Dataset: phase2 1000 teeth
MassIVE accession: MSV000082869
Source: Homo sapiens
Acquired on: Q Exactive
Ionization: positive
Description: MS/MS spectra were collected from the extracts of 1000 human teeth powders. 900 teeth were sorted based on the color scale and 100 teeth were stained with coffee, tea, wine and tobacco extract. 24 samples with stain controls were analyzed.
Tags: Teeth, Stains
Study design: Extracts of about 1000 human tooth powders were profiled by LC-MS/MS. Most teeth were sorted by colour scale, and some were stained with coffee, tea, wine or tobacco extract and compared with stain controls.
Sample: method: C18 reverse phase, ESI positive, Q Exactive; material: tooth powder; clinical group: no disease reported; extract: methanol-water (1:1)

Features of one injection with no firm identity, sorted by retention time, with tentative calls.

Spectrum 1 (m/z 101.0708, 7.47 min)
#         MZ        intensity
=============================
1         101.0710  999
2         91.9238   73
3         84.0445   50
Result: C4H9N2O+; most likely C4H8N2O as [M+H]+. No structure assigned.

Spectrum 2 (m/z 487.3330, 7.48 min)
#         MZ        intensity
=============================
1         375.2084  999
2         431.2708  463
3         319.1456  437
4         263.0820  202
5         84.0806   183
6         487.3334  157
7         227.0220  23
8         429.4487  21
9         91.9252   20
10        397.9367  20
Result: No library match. Formula: undetermined. Neutral losses: C4H8 to 431.2708. By mass alone: 84.0806 C5H10N+.

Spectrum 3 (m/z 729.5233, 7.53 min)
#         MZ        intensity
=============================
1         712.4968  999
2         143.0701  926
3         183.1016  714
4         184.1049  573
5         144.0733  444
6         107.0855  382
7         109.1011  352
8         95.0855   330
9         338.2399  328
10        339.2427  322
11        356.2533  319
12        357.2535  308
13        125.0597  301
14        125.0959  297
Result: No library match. Formula: undetermined. Neutral losses: NH3 to 712.4968. By mass alone: 143.0701 C7H11O3+, 125.0959 C8H13O+, 125.0597 C7H9O2+, 109.1011 C8H13+, 107.0855 C8H11+, 95.0855 C7H11+.

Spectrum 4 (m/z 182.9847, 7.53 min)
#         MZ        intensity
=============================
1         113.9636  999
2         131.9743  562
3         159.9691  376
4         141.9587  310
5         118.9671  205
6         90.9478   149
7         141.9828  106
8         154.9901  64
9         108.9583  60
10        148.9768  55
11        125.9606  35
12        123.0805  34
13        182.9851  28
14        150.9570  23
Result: Likely inorganic or metal-containing ion. (p = 0.80)

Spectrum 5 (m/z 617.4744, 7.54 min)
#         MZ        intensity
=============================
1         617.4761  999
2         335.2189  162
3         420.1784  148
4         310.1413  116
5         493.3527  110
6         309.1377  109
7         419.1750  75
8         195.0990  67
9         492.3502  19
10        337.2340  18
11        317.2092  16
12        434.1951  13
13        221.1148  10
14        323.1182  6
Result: Ion formula probably C36H66NaO6+.

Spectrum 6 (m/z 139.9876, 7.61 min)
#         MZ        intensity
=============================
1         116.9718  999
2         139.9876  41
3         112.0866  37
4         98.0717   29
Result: Likely inorganic or metal-containing ion. A better scan would help confirm this. (p = 0.78)

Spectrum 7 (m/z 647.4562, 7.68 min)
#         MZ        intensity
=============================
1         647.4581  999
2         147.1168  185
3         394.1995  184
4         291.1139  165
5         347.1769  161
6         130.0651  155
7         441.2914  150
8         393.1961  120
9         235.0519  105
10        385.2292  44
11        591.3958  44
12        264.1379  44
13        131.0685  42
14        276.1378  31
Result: C42H64O3P+; most likely C42H63O3P as [M+H]+. No structure assigned. A better scan would help confirm this. (p = 0.86).
Possible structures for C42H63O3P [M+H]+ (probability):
Irgafos 168, CC(C)(C)c1ccc(OP(Oc2ccc(C(C)(C)C)cc2C(C)(C)C)Oc2ccc(C(C)(C)C)cc2C(C)(C)C)c(C(C)(C)C)c1: 30%
tris(3,5-ditert-butylphenyl) phosphite, CC(C)(C)c1cc(OP(Oc2cc(C(C)(C)C)cc(C(C)(C)C)c2)Oc2cc(C(C)(C)C)cc(C(C)(C)C)c2)cc(C(C)(C)C)c1: 6%
something else: 64%
Assigned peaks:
647.4581: precursor
591.3958: C38H56O3P+ (C4H8 lost)
347.1769: C20H28O3P+
291.1139: C16H20O3P+
235.0519: C12H12O3P+
147.1168: C11H15+

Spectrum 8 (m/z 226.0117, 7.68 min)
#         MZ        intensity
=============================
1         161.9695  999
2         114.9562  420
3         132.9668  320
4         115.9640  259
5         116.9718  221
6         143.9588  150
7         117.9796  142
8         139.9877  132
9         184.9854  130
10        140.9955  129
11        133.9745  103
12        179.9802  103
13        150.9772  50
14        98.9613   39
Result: Likely inorganic or metal-containing ion. (p = 0.80)

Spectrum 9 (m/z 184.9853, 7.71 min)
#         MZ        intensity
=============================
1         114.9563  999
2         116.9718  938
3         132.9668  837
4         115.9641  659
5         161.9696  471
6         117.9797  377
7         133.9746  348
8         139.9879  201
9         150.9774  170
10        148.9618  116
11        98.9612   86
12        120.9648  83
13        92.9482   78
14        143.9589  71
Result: Likely inorganic or metal-containing ion. (p = 0.80)

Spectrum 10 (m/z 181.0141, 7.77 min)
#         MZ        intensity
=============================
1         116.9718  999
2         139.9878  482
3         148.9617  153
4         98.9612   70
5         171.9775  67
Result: Likely inorganic or metal-containing ion. (p = 0.80)

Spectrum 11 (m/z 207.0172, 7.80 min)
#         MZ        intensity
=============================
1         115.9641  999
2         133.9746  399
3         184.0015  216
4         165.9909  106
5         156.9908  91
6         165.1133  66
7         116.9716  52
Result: Likely inorganic or metal-containing ion. A better scan would help confirm this. (p = 0.78)

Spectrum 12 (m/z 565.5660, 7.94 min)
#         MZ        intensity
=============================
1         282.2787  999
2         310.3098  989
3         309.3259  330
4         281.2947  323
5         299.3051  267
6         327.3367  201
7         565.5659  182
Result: Likely N-[2-(hexadecanoylamino)ethyl]octadecanamide, CCCCCCCCCCCCCCCCCC(=O)NCCNC(=O)CCCCCCCCCCCCCCC or a close isomer (C36H72N2O2, [M+H]+). Class: Fatty Acyls. (p = 0.73).
Possible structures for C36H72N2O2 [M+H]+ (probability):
N-[2-(hexadecanoylamino)ethyl]octadecanamide, CCCCCCCCCCCCCCCCCC(=O)NCCNC(=O)CCCCCCCCCCCCCCC: 73%
something else: 27%
Assigned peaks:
565.5659: precursor
327.3367: C20H43N2O+
310.3098: C20H40NO+
309.3259: C20H41N2+
299.3051: C18H39N2O+
282.2787: C18H36NO+
281.2947: C18H37N2+

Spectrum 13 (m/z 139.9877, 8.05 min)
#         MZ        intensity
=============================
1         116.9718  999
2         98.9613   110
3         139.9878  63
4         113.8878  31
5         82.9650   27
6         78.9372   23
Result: Likely inorganic or metal-containing ion. (p = 0.65)

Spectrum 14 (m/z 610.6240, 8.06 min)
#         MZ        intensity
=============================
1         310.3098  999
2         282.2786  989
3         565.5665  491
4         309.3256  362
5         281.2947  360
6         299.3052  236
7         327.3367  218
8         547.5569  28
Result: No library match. Candidate ion formulas, none certain: C38H80N3O2+ (100% of fragment height). Top candidate: [M+H]+ of C38H79N3O2. Under C38H80N3O2+: main product ions: 565.5665 C36H73N2O2+, 327.3367 C20H43N2O+, 310.3098 C20H40NO+, 309.3256 C20H41N2+, 299.3052 C18H39N2O+, 282.2786 C18H36NO+, 281.2947 C18H37N2+. Neutral losses: C2H7N to 565.5665.

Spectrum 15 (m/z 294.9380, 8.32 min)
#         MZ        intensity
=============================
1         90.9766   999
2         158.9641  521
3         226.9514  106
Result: Likely inorganic or metal-containing ion. (p = 0.80)

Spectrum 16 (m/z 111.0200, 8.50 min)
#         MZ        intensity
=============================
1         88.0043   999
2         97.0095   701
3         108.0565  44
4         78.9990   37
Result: Ion formula probably C2H8O3P+. A better scan would help confirm this. Some main peaks are unassigned, so the spectrum may be mixed.

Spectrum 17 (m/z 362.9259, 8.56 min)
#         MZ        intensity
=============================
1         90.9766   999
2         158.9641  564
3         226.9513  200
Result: Likely inorganic or metal-containing ion. (p = 0.80)

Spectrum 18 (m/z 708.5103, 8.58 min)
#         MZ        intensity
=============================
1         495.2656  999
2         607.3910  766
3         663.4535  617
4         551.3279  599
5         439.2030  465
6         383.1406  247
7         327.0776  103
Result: Ion formula probably C45H71ClNO3+. A better scan would help confirm this. (p = 0.75).
Assigned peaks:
663.4535: C43H64ClO3+ (C2H7N lost)
607.3910: C39H56ClO3+
551.3279: C35H48ClO3+
495.2656: C31H40ClO3+
439.2030: C27H32ClO3+
383.1406: C23H24ClO3+
327.0776: C19H16ClO3+

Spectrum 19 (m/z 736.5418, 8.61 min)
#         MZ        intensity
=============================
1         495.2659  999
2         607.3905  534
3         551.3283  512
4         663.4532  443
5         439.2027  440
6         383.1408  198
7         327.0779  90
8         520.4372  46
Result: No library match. Candidate ion formulas, none certain: C46H75NO4P+ (90% of fragment height).

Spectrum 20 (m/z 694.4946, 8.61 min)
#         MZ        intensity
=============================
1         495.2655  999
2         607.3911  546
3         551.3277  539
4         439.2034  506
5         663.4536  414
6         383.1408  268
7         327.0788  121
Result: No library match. Candidate ion formulas, none certain: C43H69NO4P+ (98% of fragment height). Neutral losses: CH5N to 663.4536.

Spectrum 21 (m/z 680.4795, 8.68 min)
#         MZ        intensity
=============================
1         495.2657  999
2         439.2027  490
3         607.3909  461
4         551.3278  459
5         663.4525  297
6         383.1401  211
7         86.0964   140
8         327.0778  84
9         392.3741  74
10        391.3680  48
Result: [M+NH4]+ of C42H63O4P, probably Tris(2,4-di-tert-butylphenyl)phosphate, CC(C)(C)c1ccc(OP(=O)(Oc2ccc(C(C)(C)C)cc2C(C)(C)C)Oc2ccc(C(C)(C)C)cc2C(C)(C)C)c(C(C)(C)C)c1. (p = 0.83).
Possible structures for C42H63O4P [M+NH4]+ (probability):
Tris(2,4-di-tert-butylphenyl)phosphate, CC(C)(C)c1ccc(OP(=O)(Oc2ccc(C(C)(C)C)cc2C(C)(C)C)Oc2ccc(C(C)(C)C)cc2C(C)(C)C)c(C(C)(C)C)c1: 83%
something else: 17%
Assigned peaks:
663.4525: C42H64O4P+ (NH3 lost)
607.3909: C38H56O4P+ (C4H11N lost)
551.3278: C34H48O4P+
495.2657: C30H40O4P+
439.2027: C26H32O4P+
383.1401: C22H24O4P+
327.0778: C18H16O4P+

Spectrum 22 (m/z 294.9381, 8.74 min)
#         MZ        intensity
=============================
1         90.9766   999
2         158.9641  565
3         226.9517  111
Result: Likely inorganic or metal-containing ion. (p = 0.80)

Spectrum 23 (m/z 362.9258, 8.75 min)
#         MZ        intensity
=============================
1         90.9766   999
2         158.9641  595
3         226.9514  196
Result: Likely inorganic or metal-containing ion. (p = 0.80)

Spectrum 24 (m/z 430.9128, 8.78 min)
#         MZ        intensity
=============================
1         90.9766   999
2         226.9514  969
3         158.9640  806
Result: Reads as salt cluster ion (C6H6O12Na7+). (p = 0.84)

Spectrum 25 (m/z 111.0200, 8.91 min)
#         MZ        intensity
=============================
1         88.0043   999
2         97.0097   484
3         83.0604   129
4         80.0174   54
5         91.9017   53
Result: Ion formula probably C2H8O3P+. A better scan would help confirm this.

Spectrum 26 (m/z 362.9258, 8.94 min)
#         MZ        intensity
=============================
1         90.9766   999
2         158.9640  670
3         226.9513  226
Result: Likely inorganic or metal-containing ion. (p = 0.80)

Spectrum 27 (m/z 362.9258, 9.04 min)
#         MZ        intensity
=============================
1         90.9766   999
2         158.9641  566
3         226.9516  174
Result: Reads as salt cluster ion (C5H5O10Na6+). (p = 0.94)

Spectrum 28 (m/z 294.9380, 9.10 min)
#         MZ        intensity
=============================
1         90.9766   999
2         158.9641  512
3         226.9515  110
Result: Likely inorganic or metal-containing ion. (p = 0.80)

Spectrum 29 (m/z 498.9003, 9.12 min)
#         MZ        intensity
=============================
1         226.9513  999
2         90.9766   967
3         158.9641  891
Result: Reads as salt cluster ion (C7H3O10F6Na6+). (p = 0.96)
